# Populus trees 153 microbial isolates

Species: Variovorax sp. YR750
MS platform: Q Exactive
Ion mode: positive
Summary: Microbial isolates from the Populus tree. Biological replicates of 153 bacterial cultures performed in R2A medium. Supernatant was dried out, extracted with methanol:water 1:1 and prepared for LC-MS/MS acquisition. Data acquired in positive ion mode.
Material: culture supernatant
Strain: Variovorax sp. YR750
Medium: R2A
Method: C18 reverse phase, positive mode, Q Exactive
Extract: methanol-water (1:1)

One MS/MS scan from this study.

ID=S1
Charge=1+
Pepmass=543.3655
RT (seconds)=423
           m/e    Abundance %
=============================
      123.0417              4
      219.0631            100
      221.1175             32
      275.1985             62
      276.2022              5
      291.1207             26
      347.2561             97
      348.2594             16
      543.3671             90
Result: Best ion formula, uncertain: C31H52NaO6+. Another ion of the same compound would help confirm this.
Peaks:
123.0417: C5H8NaO2+
219.0631: C10H12NaO4+
221.1175: C13H17O3+
275.1985: C16H28NaO2+
291.1207: C14H20NaO5+
347.2561: C20H36NaO3+
543.3671: C31H52NaO6+ precursor
